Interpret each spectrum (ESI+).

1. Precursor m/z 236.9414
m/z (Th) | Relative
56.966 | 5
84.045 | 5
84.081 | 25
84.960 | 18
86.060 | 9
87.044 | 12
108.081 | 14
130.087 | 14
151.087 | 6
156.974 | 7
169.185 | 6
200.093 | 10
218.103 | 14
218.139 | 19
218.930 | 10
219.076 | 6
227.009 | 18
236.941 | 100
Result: Reads as inorganic or metal-containing ion. A better scan would help confirm this. RT = 0.3 min

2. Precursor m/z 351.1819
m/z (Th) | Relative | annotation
74.076 | 5 | 
81.074 | 6 | 
84.081 | 12 | C5H10N+
85.102 | 7 | 
127.891 | 7 | 
146.060 | 17 | C9H8NO+
173.072 | 7 | C10H9N2O+ (loss of C10H14N2O)
189.102 | 13 | C11H13N2O+ (loss of C9H10N2O)
205.924 | 7 | 
287.117 | 19 | 
288.091 | 12 | 
305.130 | 53 | C19H17N2O2+ (loss of CH6N2)
316.144 | 7 | C20H18N3O+ (loss of H2O + NH3)
317.129 | 25 | 
334.155 | 100 | C20H20N3O2+ (loss of NH3)
335.159 | 10 | 
351.181 | 12 | precursor
Result: Tentative composition C20H23N4O2+. RT = 0.3 min

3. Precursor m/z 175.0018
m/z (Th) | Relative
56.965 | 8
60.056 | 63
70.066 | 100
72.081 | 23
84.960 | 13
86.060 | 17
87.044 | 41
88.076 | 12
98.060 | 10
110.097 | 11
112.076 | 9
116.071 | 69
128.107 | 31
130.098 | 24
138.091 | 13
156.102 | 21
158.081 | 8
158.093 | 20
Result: Tentative composition C5H4KN4O+. Another ion of the same compound would help confirm this. Much of the strong signal is not assigned to this ion. RT = 0.4 min

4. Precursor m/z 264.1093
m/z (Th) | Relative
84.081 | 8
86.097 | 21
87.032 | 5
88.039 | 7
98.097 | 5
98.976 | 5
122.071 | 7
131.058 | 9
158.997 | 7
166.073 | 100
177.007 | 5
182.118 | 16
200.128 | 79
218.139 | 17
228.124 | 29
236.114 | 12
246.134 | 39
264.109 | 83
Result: Ion formula C11H14N5O3+; adduct and structure open. A better scan would help confirm this. RT = 0.4 min

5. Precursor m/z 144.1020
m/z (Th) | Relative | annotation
70.066 | 8 | C4H8N+ (loss of C3H6O2)
72.045 | 5 | C3H6NO+ (loss of C4H8O)
72.081 | 7 | C4H10N+ (loss of C3H4O2)
84.044 | 4 | C4H6NO+ (loss of C3H8O)
84.081 | 87 | C5H10N+ (loss of C2H4O2)
84.960 | 16 | 
85.029 | 4 | 
97.008 | 5 | 
97.029 | 6 | 
98.060 | 45 | C5H8NO+ (loss of C2H6O)
98.097 | 38 | C6H12N+ (loss of CH2O2)
99.044 | 4 | 
104.009 | 4 | 
122.019 | 100 | 
126.055 | 5 | 
126.091 | 5 | C7H12NO+ (loss of H2O)
130.982 | 5 | 
144.102 | 65 | precursor
Result: Ion formula C7H14NO2+; adduct and structure open. RT = 0.4 min

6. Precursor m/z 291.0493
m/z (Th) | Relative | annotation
70.066 | 4 | 
72.081 | 4 | 
79.950 | 3 | 
84.081 | 11 | C5H10N+
96.080 | 3 | 
130.087 | 5 | 
159.028 | 77 | 
160.032 | 3 | 
160.075 | 3 | 
174.039 | 18 | C4H6N4O4+•
175.002 | 100 | 
175.022 | 10 | 
273.145 | 5 | 
291.049 | 13 | precursor
Result: Tentative composition C10H12KN4O4+. Another ion of the same compound would help confirm this. RT = 0.4 min

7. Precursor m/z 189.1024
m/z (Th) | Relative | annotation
72.081 | 10 | 
84.081 | 6 | C5H10N+ (loss of C6H3NO)
86.097 | 37 | 
98.060 | 5 | C5H8NO+ (loss of C6H5N)
100.076 | 9 | C5H10NO+ (loss of C6H3N)
116.071 | 9 | 
128.071 | 7 | 
130.086 | 7 | 
142.123 | 12 | 
144.102 | 6 | 
144.138 | 6 | 
146.061 | 5 | C9H8NO+ (loss of C2H5N)
152.107 | 5 | 
160.076 | 100 | C10H10NO+ (loss of CH3N)
162.092 | 25 | C10H12NO+ (loss of HCN)
170.118 | 9 | 
172.076 | 9 | C11H10NO+ (loss of NH3)
189.103 | 62 | precursor
Result: Ion C11H13N2O+, likely [M+H]+ of C11H12N2O; structure open. RT = 0.4 min.
Ranked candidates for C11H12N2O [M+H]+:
- 21% 5-Hydroxytryptoline, Oc1ccc2[nH]c3c(c2c1)CCNC3
- 79% something else

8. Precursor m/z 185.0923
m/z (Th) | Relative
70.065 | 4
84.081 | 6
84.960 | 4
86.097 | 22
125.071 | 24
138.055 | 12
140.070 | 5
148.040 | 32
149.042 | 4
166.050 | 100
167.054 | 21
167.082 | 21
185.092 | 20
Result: Ion formula C8H13N2O3+; adduct and structure open. Much of the strong signal is not assigned to this ion. RT = 0.5 min

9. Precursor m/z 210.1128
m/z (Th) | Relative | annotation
55.055 | 16 | C4H7+ (loss of C7H9NO3)
83.050 | 8 | C5H7O+ (loss of C6H9NO2)
84.081 | 7 | C5H10N+ (loss of C6H6O3)
84.960 | 9 | 
87.044 | 13 | C4H7O2+ (loss of C7H9NO)
101.060 | 36 | C5H9O2+ (loss of C6H7NO)
110.060 | 78 | C6H8NO+ (loss of C5H8O2)
121.065 | 16 | C8H9O+ (loss of C3H7NO2)
124.076 | 10 | C7H10NO+ (loss of C4H6O2)
134.060 | 8 | C8H8NO+ (loss of C3H8O2)
150.055 | 26 | C8H8NO2+ (loss of C3H8O)
152.071 | 26 | C8H10NO2+ (loss of C3H6O)
186.965 | 7 | 
187.918 | 13 | 
192.066 | 16 | 
193.097 | 12 | 
205.928 | 14 | 
210.113 | 100 | precursor
Result: Ion C11H16NO3+, likely [M+H]+ of C11H15NO3; structure open. RT = 0.5 min

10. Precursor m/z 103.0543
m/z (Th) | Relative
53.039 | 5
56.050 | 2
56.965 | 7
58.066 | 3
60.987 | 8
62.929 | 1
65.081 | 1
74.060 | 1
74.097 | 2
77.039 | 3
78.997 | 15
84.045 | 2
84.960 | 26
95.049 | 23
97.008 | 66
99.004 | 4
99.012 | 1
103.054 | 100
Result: Ion formula C8H7+; adduct and structure open. Another ion of the same compound would help confirm this. Much of the strong signal is not assigned to this ion. RT = 0.5 min

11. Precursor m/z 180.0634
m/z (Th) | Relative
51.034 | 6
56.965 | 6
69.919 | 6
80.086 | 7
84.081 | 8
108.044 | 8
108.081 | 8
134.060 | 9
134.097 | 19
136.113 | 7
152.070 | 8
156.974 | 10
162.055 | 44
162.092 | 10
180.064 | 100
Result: Ion formula C7H11NNaO3+; adduct and structure open. Another ion of the same compound would help confirm this. RT = 0.5 min

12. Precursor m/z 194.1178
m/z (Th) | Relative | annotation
56.965 | 1 | 
58.066 | 16 | C3H8N+ (loss of C8H8O2)
83.049 | 1 | 
84.081 | 2 | 
84.960 | 6 | 
89.060 | 2 | 
107.049 | 3 | C7H7O+ (loss of C4H9NO)
108.081 | 2 | 
135.044 | 54 | C8H7O2+ (loss of C3H9N)
136.048 | 3 | 
148.039 | 1 | 
170.915 | 5 | 
188.925 | 13 | 
194.118 | 100 | precursor
Result: Tentatively (4-carboxyphenyl)methyl-trimethylazanium, C[N+](C)(C)Cc1ccc(C(=O)O)cc1 (C11H16NO2, [M]+). RT = 0.5 min.
Ranked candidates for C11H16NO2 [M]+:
- 66% (4-carboxyphenyl)methyl-trimethylazanium, C[N+](C)(C)Cc1ccc(C(=O)O)cc1
- 3% (3-carboxyphenyl)methyl-trimethylazanium, C[N+](C)(C)Cc1cccc(C(=O)O)c1
- 31% something else

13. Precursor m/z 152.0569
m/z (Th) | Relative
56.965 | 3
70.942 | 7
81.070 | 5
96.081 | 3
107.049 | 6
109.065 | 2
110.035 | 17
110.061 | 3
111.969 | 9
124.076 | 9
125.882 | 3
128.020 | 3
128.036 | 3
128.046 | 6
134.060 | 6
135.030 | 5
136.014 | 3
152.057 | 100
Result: Ion formula C5H6N5O+; adduct and structure open. RT = 0.5 min

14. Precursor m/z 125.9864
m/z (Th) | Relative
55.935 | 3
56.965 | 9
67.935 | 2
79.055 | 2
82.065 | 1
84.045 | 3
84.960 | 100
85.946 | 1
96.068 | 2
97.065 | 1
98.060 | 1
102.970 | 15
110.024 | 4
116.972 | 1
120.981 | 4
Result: Reads as calcium adduct ion (CaC3H4NO2+). RT = 0.6 min

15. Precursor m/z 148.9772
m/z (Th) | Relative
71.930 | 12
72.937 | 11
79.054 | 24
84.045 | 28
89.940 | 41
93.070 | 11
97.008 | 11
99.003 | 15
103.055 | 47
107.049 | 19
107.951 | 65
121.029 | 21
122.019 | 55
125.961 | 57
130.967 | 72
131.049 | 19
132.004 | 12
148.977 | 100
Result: Reads as inorganic or metal-containing ion. RT = 0.6 min

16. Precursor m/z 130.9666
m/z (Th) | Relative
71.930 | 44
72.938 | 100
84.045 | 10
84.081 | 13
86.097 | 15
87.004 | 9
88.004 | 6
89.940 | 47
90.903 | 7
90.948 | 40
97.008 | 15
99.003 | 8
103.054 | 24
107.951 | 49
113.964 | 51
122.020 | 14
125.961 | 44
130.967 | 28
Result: Reads as iron adduct ion (FeC2H5NO2+). RT = 0.6 min

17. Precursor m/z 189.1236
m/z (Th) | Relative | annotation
86.097 | 100 | C5H12N+ (loss of C3H5NO3)
124.157 | 5 | 
130.124 | 5 | 
132.102 | 50 | C6H14NO2+ (loss of C2H3NO)
134.045 | 6 | 
137.096 | 6 | 
139.915 | 6 | 
143.118 | 40 | C7H15N2O+ (loss of CH2O2)
148.134 | 8 | 
160.076 | 23 | 
162.091 | 8 | 
178.934 | 6 | 
Result: Ion C8H17N2O3+, likely [M+H]+ of C8H16N2O3; structure open. Likely class: Carboxylic acids and derivatives. A better scan would help confirm this. RT = 0.6 min.
Ranked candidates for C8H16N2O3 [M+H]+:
- 15% Gly-Ile, CCC(C)C(NC(=O)CN)C(=O)O
- 8% Gly-Leu, CC(C)CC(NC(=O)CN)C(=O)O
- 77% something else

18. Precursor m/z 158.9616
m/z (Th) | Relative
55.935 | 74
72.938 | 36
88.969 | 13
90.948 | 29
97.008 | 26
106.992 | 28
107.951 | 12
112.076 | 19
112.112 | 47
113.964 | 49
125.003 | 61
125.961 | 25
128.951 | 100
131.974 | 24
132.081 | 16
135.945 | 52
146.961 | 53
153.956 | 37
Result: Reads as inorganic or metal-containing ion. RT = 0.6 min

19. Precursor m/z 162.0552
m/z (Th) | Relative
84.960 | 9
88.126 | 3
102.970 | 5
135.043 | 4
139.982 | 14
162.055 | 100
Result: Tentative composition C9H8NO2+. RT = 0.6 min

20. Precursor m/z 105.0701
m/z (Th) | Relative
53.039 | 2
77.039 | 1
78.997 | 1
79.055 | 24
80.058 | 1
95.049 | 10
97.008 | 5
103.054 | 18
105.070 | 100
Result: Ion formula C8H9+; adduct and structure open. RT = 0.6 min

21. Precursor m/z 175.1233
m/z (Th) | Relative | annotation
55.977 | 3 | 
55.979 | 3 | 
94.065 | 12 | C6H8N+ (loss of C5H7N)
116.887 | 3 | 
125.003 | 7 | 
132.081 | 4 | C9H10N+ (loss of C2H5N)
148.112 | 41 | C10H14N+ (loss of HCN)
158.097 | 18 | C11H12N+ (loss of NH3)
158.108 | 3 | 
161.868 | 3 | 
175.123 | 100 | precursor
Result: Ion C11H15N2+, likely [M+H]+ of C11H14N2; structure open. RT = 0.6 min

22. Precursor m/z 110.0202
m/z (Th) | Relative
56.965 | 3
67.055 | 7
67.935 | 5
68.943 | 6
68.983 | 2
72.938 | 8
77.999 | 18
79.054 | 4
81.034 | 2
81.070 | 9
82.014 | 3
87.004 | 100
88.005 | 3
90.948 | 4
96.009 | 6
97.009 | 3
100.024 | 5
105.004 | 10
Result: Reads as magnesium adduct ion (MgC2H4N3O+). A better scan would help confirm this. RT = 0.6 min

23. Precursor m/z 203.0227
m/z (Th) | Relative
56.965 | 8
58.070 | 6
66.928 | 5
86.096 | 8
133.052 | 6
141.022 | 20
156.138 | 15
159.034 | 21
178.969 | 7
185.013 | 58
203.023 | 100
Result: Reads as calcium adduct ion (CaC6H11O5+). RT = 0.7 min

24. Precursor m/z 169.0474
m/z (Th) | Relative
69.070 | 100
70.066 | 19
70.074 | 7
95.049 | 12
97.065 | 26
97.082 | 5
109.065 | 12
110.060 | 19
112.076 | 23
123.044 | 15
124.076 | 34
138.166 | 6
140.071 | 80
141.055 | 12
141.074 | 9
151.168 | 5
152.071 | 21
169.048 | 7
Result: By mass alone: 97.065 C6H9O+, 69.070 C5H9+. No confident formula. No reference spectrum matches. RT = 0.7 min

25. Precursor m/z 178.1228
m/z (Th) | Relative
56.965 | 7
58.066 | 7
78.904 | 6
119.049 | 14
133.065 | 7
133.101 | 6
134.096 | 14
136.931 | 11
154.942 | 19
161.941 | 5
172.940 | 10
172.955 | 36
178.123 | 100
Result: Tentative composition C11H16NO+. RT = 0.7 min

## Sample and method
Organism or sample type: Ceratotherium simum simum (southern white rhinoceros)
Acquired on: Q Exactive
Method: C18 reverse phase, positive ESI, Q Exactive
Setting: zoo
Health: healthy
Sex: female
Latitude and longitude as deposited: 32.88 N, 117.23 W
Material: feces
Extract: methanol-water (1:1)
Project: SD Zoo - Rhino fecal samples 2019
MassIVE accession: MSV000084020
